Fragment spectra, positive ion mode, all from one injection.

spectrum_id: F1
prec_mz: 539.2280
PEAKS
* pic 279.1228 / 3
* pic 263.1173 / 1
* pic 262.1151 / 10
* pic 261.1116 / 53 <C15H17O4+>
* pic 244.1042 / 6
* pic 243.1012 / 33 <C15H15O3+>
* pic 217.0856 / 1
* pic 203.0693 / 2
* pic 201.0546 / 3
* pic 191.0612 / 1
* pic 190.0577 / 13
* pic 189.0545 / 100 <C11H9O3+>
* pic 187.0393 / 2
* pic 177.0537 / 2
* pic 175.0392 / 1
* pic 131.0492 / 2
//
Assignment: Tentative composition C30H35O9+. (p = 0.59). Observed at 6.2 min.
Ranked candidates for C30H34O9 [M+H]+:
COc1ccc2ccc(=O)oc2c1CC(OC(Cc1c(OC)ccc2ccc(=O)oc12)C(C)(C)O)C(C)(C)O (in silico) (0.11)
COc1ccc2c(c1CC(O)C(C)(C)O)OC1(C=C2)OC(Cc2c(OC)ccc3ccc(=O)oc23)C(C)(C)O1 (0.06)
not listed (0.83)

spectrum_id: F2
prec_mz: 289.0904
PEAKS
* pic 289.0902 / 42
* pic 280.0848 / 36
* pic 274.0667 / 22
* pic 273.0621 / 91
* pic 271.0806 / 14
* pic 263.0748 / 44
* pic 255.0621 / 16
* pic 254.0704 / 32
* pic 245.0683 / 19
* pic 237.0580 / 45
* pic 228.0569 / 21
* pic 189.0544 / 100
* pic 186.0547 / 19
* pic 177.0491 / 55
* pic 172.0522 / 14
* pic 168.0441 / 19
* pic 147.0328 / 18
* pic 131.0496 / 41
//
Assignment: Tentative composition C15H14NO5+. The selected precursor is its M+1 isotope peak. Observed at 6.2 min.

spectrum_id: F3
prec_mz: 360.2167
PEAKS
* pic 227.0664 / 2
* pic 213.0548 / 4
* pic 201.0567 / 3
* pic 199.0361 / 5
* pic 189.0553 / 3
* pic 175.0377 / 8
* pic 165.0461 / 3
* pic 164.0423 / 16
* pic 163.0391 / 100 <C9H7O3+>
* pic 153.1272 / 8 <C10H17O+>
* pic 136.1207 / 3
* pic 135.1181 / 21
* pic 119.0501 / 2
* pic 107.0876 / 9
* pic 107.0513 / 2
* pic 95.0848 / 2
* pic 93.0730 / 4
* pic 81.0699 / 3
//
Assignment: Ion formula C21H30NO4+; adduct and structure open. Class: Benzodioxoles. A better scan would help confirm this. (p = 0.91). Observed at 6.4 min.

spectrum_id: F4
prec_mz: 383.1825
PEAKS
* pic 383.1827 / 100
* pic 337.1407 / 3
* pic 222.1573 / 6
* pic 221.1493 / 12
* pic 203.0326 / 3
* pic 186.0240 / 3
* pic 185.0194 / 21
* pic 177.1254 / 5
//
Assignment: Ion formula C21H28NaO5+; adduct and structure open. This ion alone may not settle the call. Observed at 6.4 min.

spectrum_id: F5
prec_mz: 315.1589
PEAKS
* pic 259.0970 / 4
* pic 213.0533 / 4
* pic 199.0402 / 4
* pic 188.0408 / 3
* pic 187.0388 / 10 <C11H7O3+>
* pic 175.0405 / 6
* pic 164.0441 / 6
* pic 163.0387 / 100 <C9H7O3+>
* pic 159.0445 / 2
* pic 153.1286 / 7
* pic 149.0615 / 4
* pic 147.0444 / 3
* pic 135.1178 / 10 <C10H15+>
* pic 119.0494 / 4
* pic 107.0858 / 12 <C8H11+>
* pic 107.0495 / 6 <C7H7O+>
* pic 105.0441 / 3
* pic 93.0716 / 4
//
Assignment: Likely formula C19H22O4 ([M+H]+, ion C19H23O4+). (p = 0.72). Observed at 6.4 min.
Ranked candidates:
CC(=CCOc1ccc2ccc(=O)oc2c1)CCC1OC1(C)C as [M+H]+ (0.12)
Marmin, CC(=CCOc1ccc2ccc(=O)oc2c1)CCC(O)C(C)(C)O as [M+H-H2O]+ (0.12)
C=C(C)C(O)CCC(C)=CCOc1ccc2ccc(=O)oc2c1 as [M+H]+ (0.06)
7-(8-hydroxy-3,7-dimethylocta-2,6-dienoxy)chromen-2-one, CC(=CCCC(C)=CCOc1ccc2ccc(=O)oc2c1)CO as [M+H]+ (0.03)
not listed (0.67)

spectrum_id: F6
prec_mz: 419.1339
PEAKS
* pic 419.1330 / 57 <precursor>
* pic 405.1085 / 2
* pic 404.1097 / 11 <C20H20O9+•>
* pic 403.1036 / 5 <C20H19O9+ loss of CH4>
* pic 391.0899 / 3
* pic 390.0894 / 22
* pic 389.0866 / 100 <C19H17O9+ loss of C2H6>
* pic 386.1008 / 4
* pic 374.0592 / 4
* pic 372.0822 / 5
* pic 371.0758 / 18 <C19H15O8+ loss of C2H8O>
* pic 362.0947 / 3
* pic 361.0905 / 14
* pic 355.0813 / 2
* pic 346.0671 / 5
* pic 343.0834 / 3
* pic 328.0571 / 5
* pic 165.0550 / 2
//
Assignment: [M+H]+ of C21H22O9; a weak lead is 7-Hydroxy-3,3',4',5,6,8-hexamethoxyflavone, COc1ccc(-c2oc3c(OC)c(O)c(OC)c(OC)c3c(=O)c2OC)cc1OC or something close to it. Class: Flavonoids. (p = 0.53). Observed at 6.5 min.
Ranked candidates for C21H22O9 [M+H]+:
COc1ccc(-c2oc3c(OC)c(OC)c(OC)c(O)c3c(=O)c2OC)cc1OC (0.30)
Natsudaidain, COc1ccc(-c2oc3c(OC)c(OC)c(OC)c(OC)c3c(=O)c2O)cc1OC (0.07)
7-Hydroxy-3,3',4',5,6,8-hexamethoxyflavone, COc1ccc(-c2oc3c(OC)c(O)c(OC)c(OC)c3c(=O)c2OC)cc1OC (0.05)
Gardenin A, COc1cc(-c2cc(=O)c3c(O)c(OC)c(OC)c(OC)c3o2)cc(OC)c1OC (0.03)
not listed (0.55)

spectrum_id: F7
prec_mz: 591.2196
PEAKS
* pic 591.2187 / 100 <precursor>
* pic 333.1218 / 1
* pic 332.1198 / 5
* pic 331.1154 / 28 <C16H20NaO6+>
* pic 315.1118 / 2
* pic 314.1096 / 10
* pic 313.1046 / 52 <C16H18NaO5+>
* pic 303.1051 / 1
* pic 302.1039 / 7
* pic 301.1030 / 36
* pic 284.0979 / 2
* pic 283.0912 / 10
* pic 266.1520 / 2
* pic 261.1144 / 1
* pic 224.1094 / 1
* pic 220.0694 / 1
* pic 219.0621 / 2
* pic 196.1118 / 2
//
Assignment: Likely formula C31H36O10 ([M+Na]+, ion C31H36NaO10+). (p = 0.87). Observed at 6.5 min.

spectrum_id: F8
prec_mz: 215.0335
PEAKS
* pic 215.0338 / 13 <precursor>
* pic 187.0390 / 37 <C11H7O3+ loss of CO>
* pic 163.1121 / 9
* pic 161.0961 / 6
* pic 159.0440 / 52 <C10H7O2+ loss of C2O2>
* pic 149.0961 / 5
* pic 137.0957 / 8
* pic 135.0804 / 7
* pic 132.0528 / 7
* pic 131.0492 / 100 <C9H7O+ loss of C3O3>
* pic 121.1017 / 5
* pic 111.0810 / 9
* pic 107.0868 / 5
* pic 105.0716 / 5
* pic 105.0455 / 8
* pic 103.0547 / 16
* pic 93.0712 / 6
* pic 81.0713 / 10
//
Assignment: Likely formula C12H6O4 ([M+H]+, ion C12H7O4+). A better scan would help confirm this. (p = 0.77). Observed at 6.7 min.
Ranked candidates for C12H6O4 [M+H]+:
pyrano[3,2-h]chromene-2,9-dione, O=c1ccc2ccc3ccc(=O)oc3c2o1 (0.11)
7-oxofuro[3,2-g]chromene-2-carbaldehyde, O=Cc1cc2cc3ccc(=O)oc3cc2o1 (0.10)
not listed (0.79)

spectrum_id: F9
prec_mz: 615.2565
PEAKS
* pic 615.2565 / 53 <precursor>
* pic 446.1284 / 1
* pic 445.1240 / 5
* pic 444.1187 / 8
* pic 356.1547 / 4
* pic 355.1519 / 19 <C19H24NaO5+>
* pic 316.1150 / 2
* pic 285.0982 / 2
* pic 284.0973 / 17
* pic 283.0937 / 100 <C15H16NaO4+>
* pic 267.0979 / 2
* pic 185.0223 / 1
* pic 163.0394 / 2
//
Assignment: Likely formula C34H40O9 ([M+Na]+, ion C34H40NaO9+). A better scan would help confirm this. (p = 0.73). Observed at 6.8 min.

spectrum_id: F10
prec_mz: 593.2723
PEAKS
* pic 591.3215 / 9
* pic 377.1374 / 25 <C23H21O5+>
* pic 335.0811 / 7
* pic 314.1967 / 13
* pic 297.1478 / 21 <C19H21O3+>
* pic 289.0941 / 8
* pic 261.1111 / 42
* pic 243.1005 / 44
* pic 217.1598 / 12
* pic 199.0361 / 9
* pic 189.0551 / 78 <C11H9O3+>
* pic 164.0433 / 10
* pic 163.0383 / 100 <C9H7O3+>
* pic 154.1282 / 11
* pic 153.1281 / 68 <C10H17O+>
* pic 137.0915 / 7
* pic 136.1208 / 8
* pic 135.1176 / 49 <C10H15+>
//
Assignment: Tentative composition C34H41O9+. (p = 0.66). Observed at 6.9 min.

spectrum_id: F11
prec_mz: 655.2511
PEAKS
* pic 655.2511 / 79 <precursor>
* pic 486.1225 / 6
* pic 485.1179 / 30
* pic 484.1129 / 68 <C26H21NaO8+•>
* pic 395.1461 / 5 <C21H24NaO6+>
* pic 336.1110 / 7
* pic 289.0900 / 6 <C10H18NaO8+>
* pic 284.0974 / 19
* pic 283.0938 / 100 <C15H16NaO4+>
* pic 280.0862 / 5
* pic 267.0989 / 4 <C15H16NaO3+>
* pic 266.0906 / 4
* pic 241.0075 / 4
* pic 240.0027 / 29
* pic 214.0234 / 8
* pic 212.0453 / 4
* pic 203.0342 / 4
* pic 196.0128 / 6
//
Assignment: Likely formula C36H40O10 ([M+Na]+, ion C36H40NaO10+). (p = 0.80). Observed at 7.0 min.
Ranked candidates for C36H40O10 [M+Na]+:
COc1ccc2ccc(=O)oc2c1CC1OC2(C=Cc3c(cc4occc4c3OCC=C(C)CCC(O)C(C)(C)O)O2)OC1(C)C (in silico) (0.15)
not listed (0.85)

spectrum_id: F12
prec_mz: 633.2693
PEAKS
* pic 355.1549 / 1
* pic 337.1426 / 2
* pic 279.1242 / 2
* pic 262.1148 / 5
* pic 261.1120 / 32 <C15H17O4+>
* pic 244.1049 / 3
* pic 243.1014 / 21 <C15H15O3+>
* pic 216.0379 / 1
* pic 215.0341 / 8 <C12H7O4+>
* pic 204.0370 / 13
* pic 203.0337 / 100 <C11H7O4+>
* pic 190.0578 / 5
* pic 189.0544 / 42 <C11H9O3+>
* pic 154.1311 / 4
* pic 153.1277 / 30 <C10H17O+>
* pic 136.1214 / 1
* pic 135.1166 / 10 <C10H15+>
* pic 107.0854 / 1
//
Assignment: Tentative composition C36H41O10+. (p = 0.61). Observed at 7.0 min.
Ranked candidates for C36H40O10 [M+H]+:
COc1ccc2ccc(=O)oc2c1CC(O)C(C)(C)OC(CCC(C)=CCOc1c2ccoc2cc2oc(=O)ccc12)C(C)(C)O (in silico) (0.13)
not listed (0.87)

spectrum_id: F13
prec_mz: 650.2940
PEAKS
* pic 485.1217 / 10
* pic 484.1133 / 62
* pic 395.1466 / 4
* pic 283.0937 / 79
* pic 262.1162 / 4
* pic 261.1115 / 26 <C15H17O4+>
* pic 244.1037 / 5
* pic 243.1016 / 23 <C15H15O3+>
* pic 240.0030 / 23
* pic 215.0328 / 7
* pic 214.0237 / 7
* pic 204.0376 / 10
* pic 203.0337 / 100 <C11H7O4+>
* pic 196.0131 / 4
* pic 189.0544 / 27 <C11H9O3+>
* pic 154.1307 / 4
* pic 153.1277 / 29 <C10H17O+>
* pic 135.1166 / 10 <C10H15+>
//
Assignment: Likely formula C36H40O10 ([M+NH4]+, ion C36H44NO10+). (p = 0.78). Observed at 7.1 min.

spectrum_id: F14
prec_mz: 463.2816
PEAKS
* pic 338.2779 / 32
* pic 337.2740 / 100 <C21H37O3+>
* pic 266.1514 / 3
* pic 263.2352 / 3
* pic 201.0536 / 5
* pic 183.0417 / 5 <C5H12O5P+>
* pic 155.0116 / 8
* pic 149.1310 / 4
* pic 147.1171 / 4 <C11H15+>
* pic 133.0993 / 5
* pic 127.0153 / 11 <C2H8O4P+>
* pic 123.1156 / 5
* pic 121.1003 / 3
* pic 109.1015 / 5 <C8H13+>
* pic 98.9854 / 8
* pic 95.0859 / 9 <C7H11+>
* pic 83.0884 / 3
* pic 81.0710 / 4
//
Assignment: [M+H]+ of C23H43O7P; a weak lead is CCCCCC=CCC=CCCCCCCCC(=O)OCC(O)COP(=O)(O)OCC or something close to it. Class: Glycerophospholipids. This ion alone may not settle the call. (p = 0.51). Observed at 7.5 min.

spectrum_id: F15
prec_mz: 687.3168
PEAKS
* pic 684.4351 / 5
* pic 373.1270 / 10 <C20H21O7+>
* pic 355.1552 / 5 <C21H23O5+>
* pic 297.1461 / 8
* pic 215.0335 / 7 <C12H7O4+>
* pic 204.0365 / 12
* pic 203.0339 / 100 <C11H7O4+>
* pic 199.0381 / 3
* pic 164.0397 / 3
* pic 163.0383 / 33 <C9H7O3+>
* pic 154.1315 / 14
* pic 153.1271 / 62 <C10H17O+>
* pic 136.1181 / 4
* pic 135.1174 / 29 <C10H15+>
* pic 107.0876 / 4
* pic 81.0717 / 4
//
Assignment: Tentative composition C40H47O10+. (p = 0.66). Observed at 7.7 min.

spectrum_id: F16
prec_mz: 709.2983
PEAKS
* pic 709.2982 / 100 <precursor>
* pic 540.1666 / 9
* pic 539.1649 / 38
* pic 538.1604 / 73 <C30H27NaO8+•>
* pic 509.2836 / 5
* pic 508.2800 / 15
* pic 507.2734 / 8
* pic 395.1464 / 7 <C21H24NaO6+>
* pic 378.1378 / 4
* pic 377.1371 / 23
* pic 356.1521 / 5
* pic 355.1514 / 32 <C19H24NaO5+>
* pic 338.1439 / 5
* pic 337.1398 / 15
* pic 327.1567 / 8 <C18H24NaO4+>
* pic 240.0040 / 8
* pic 194.1265 / 4
* pic 185.0200 / 4
//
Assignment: Likely formula C40H46O10 ([M+Na]+, ion C40H46NaO10+). A better scan would help confirm this. (p = 0.71). Observed at 7.8 min.

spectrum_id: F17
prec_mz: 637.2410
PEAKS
* pic 637.2409 / 91 <precursor>
* pic 437.2247 / 19
* pic 436.2209 / 83
* pic 435.2142 / 49 <C25H32NaO5+>
* pic 337.1071 / 6 <C20H17O5+>
* pic 309.1105 / 8 <C17H18NaO4+>
* pic 283.0930 / 15
* pic 282.0836 / 6
* pic 281.0775 / 17 <C15H14NaO4+>
* pic 267.0958 / 19
* pic 266.0912 / 68 <C15H15NaO3+•>
* pic 265.0823 / 26
* pic 247.1662 / 16 <C14H24NaO2+>
* pic 241.0477 / 8 <C12H10NaO4+>
* pic 230.0542 / 27 <C11H11NaO4+•>
* pic 213.0474 / 14
* pic 212.0441 / 100 <C11H9NaO3+•>
* pic 179.1036 / 12 <C9H16NaO2+>
//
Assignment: Tentative composition C36H38NaO9+. (p = 0.69). Observed at 7.8 min.

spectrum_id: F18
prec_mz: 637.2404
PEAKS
* pic 637.2408 / 51 <precursor>
* pic 437.2252 / 10
* pic 436.2210 / 32
* pic 435.2157 / 15
* pic 421.1990 / 5 <C24H30NaO5+>
* pic 378.1403 / 5
* pic 377.1359 / 18 <C21H22NaO5+>
* pic 369.1626 / 3
* pic 368.1606 / 9
* pic 301.1017 / 5 <C24H13+>
* pic 300.0958 / 9
* pic 285.0982 / 2
* pic 284.0971 / 16
* pic 283.0940 / 100 <C15H16NaO4+>
* pic 257.1093 / 2
* pic 256.1029 / 13
* pic 255.0992 / 62 <C14H16NaO3+>
* pic 229.0474 / 2
//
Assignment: Likely formula C36H38O9 ([M+Na]+, ion C36H38NaO9+). (p = 0.70). Observed at 8.3 min.

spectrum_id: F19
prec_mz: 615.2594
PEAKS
* pic 615.2551 / 4 <precursor>
* pic 414.2410 / 8
* pic 279.1220 / 3
* pic 278.1150 / 6
* pic 262.1154 / 6
* pic 261.1119 / 38 <C15H17O4+>
* pic 244.1050 / 4
* pic 243.1015 / 27 <C15H15O3+>
* pic 215.0334 / 7 <C12H7O4+>
* pic 207.0651 / 3
* pic 204.0368 / 13
* pic 203.0340 / 100 <C11H7O4+>
* pic 190.0593 / 9
* pic 189.0545 / 73 <C11H9O3+>
* pic 154.1316 / 4
* pic 153.1276 / 36 <C10H17O+>
* pic 136.1207 / 3
* pic 135.1175 / 16 <C10H15+>
//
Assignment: Tentative composition C36H39O9+. This ion alone may not settle the call. (p = 0.69). Observed at 8.3 min.

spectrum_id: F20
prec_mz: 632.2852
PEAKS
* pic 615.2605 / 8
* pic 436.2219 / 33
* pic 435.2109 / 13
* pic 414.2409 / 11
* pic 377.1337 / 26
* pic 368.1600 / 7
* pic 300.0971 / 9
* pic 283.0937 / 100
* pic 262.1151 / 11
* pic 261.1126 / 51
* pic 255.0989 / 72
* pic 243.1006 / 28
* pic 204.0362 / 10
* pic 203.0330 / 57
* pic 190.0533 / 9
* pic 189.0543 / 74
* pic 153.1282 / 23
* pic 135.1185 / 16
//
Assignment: Tentative composition C36H42NO9+. This ion alone may not settle the call. Observed at 8.3 min.

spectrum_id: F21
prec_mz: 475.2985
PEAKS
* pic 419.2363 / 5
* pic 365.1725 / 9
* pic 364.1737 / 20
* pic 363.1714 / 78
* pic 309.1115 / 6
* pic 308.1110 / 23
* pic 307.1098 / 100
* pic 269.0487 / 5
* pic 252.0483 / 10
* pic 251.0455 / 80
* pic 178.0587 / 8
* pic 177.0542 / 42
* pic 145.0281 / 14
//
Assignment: Tentatively bis(2,4-ditert-butylphenyl) hydrogen phosphate, CC(C)(C)c1ccc(OP(=O)(O)Oc2ccc(C(C)(C)C)cc2C(C)(C)C)c(C(C)(C)C)c1 (C28H43O4P, [M+H]+). Observed at 8.3 min.

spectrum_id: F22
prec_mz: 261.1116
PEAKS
* pic 190.0597 / 7
* pic 189.0546 / 100 <C11H9O3+ loss of C4H8O>
* pic 187.0416 / 5
* pic 161.0563 / 9
* pic 159.0478 / 20
* pic 132.0530 / 16
* pic 131.0494 / 96 <C9H7O+>
* pic 103.0562 / 6
//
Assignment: [M+H]+ of C15H16O4; a weak lead is Isomeranzin, COc1ccc2ccc(=O)oc2c1CC(=O)C(C)C or something close to it. Class: Coumarins and derivatives. (p = 0.56). Observed at 8.5 min.
Ranked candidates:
Meranzin, COc1ccc2ccc(=O)oc2c1CC(O)C(C)(C)O as [M+H-H2O]+ (0.13)
Isomeranzin, COc1ccc2ccc(=O)oc2c1CC(=O)C(C)C as [M+H]+ (0.09)
Meranzin, COc1ccc2ccc(=O)oc2c1CC1OC1(C)C as [M+H]+ (0.08)
not listed (0.70)

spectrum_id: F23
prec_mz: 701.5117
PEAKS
* pic 699.4966 / 5
* pic 698.4391 / 8
* pic 603.5212 / 6
* pic 601.5097 / 10
* pic 600.5044 / 19
* pic 578.5272 / 10
* pic 577.5160 / 27
* pic 576.5092 / 52 <C37H68O4+•>
* pic 575.5036 / 100 <C37H67O4+>
* pic 573.4977 / 10
* pic 552.5104 / 6
* pic 313.2729 / 12 <C19H37O3+>
* pic 264.2407 / 7
* pic 263.2392 / 7
* pic 203.0515 / 12
* pic 183.0453 / 6
* pic 148.9956 / 7
* pic 109.1018 / 11 <C8H13+>
//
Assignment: Tentative composition C39H74O8P+. This spectrum alone may not be enough to confirm it. (p = 0.53). Observed at 10.3 min.
Ranked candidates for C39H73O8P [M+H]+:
1-palmitoyl-2-linoleoyl-glycero-3-phosphoethanol, CCCCCC=CCC=CCCCCCCCC(=O)OC(COC(=O)CCCCCCCCCCCCCCC)COP(=O)(O)OCC (0.29)
CCCCCC=CCC=CCCCCCCCC(=O)OCC(COP(=O)(O)OCC)OC(=O)CCCCCCCCCCCCCCC (0.05)
CCCCCC=CCC=CCCCCCCCC(=O)OC(COC(=O)C(C)CCCCCCCCCCCCC)COP(=O)(O)OCC (0.03)
not listed (0.63)

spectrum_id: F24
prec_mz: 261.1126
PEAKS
* pic 228.8954 / 6
* pic 210.8823 / 8
* pic 190.0544 / 5
* pic 189.0545 / 98 <C11H9O3+ loss of C4H8O>
* pic 161.0584 / 12
* pic 159.0424 / 10
* pic 132.0552 / 6
* pic 131.0494 / 100 <C9H7O+>
//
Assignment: [M+H]+ of C15H16O4; a weak lead is Isomeranzin, COc1ccc2ccc(=O)oc2c1CC(=O)C(C)C or something close to it. Class: Coumarins and derivatives. (p = 0.56). Observed at 10.6 min.
Ranked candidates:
Meranzin, COc1ccc2ccc(=O)oc2c1CC(O)C(C)(C)O as [M+H-H2O]+ (0.13)
Isomeranzin, COc1ccc2ccc(=O)oc2c1CC(=O)C(C)C as [M+H]+ (0.09)
Meranzin, COc1ccc2ccc(=O)oc2c1CC1OC1(C)C as [M+H]+ (0.08)
not listed (0.70)

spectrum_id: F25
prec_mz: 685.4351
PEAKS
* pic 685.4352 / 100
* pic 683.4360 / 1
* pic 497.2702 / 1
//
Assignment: Ion formula C42H63NaO4P+; adduct and structure open. This ion alone may not settle the call. Observed at 11.8 min.

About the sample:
Source given for the study: food metagenome
Acquired on: maXis
Preparation in this study: Standard ethanol extraction; C18 reversed-phase UHPLC; Bruker maXis Impact QTOF, positive polarity data-dependent LC-MS/MS.
Study design: Global FoodOmics survey of fruit and vegetable metabolomes from many different foods, extracted with ethanol and profiled by untargeted LC-MS/MS. Each food item is a separate sample, with blanks and a standard mix as controls.
Method: dilution 5x
Material: polluted orange outer skin, washed (unexposed to air)
Extract: ethanol
Dataset: GFOP - Food - Plate16 fruit/veg
Repository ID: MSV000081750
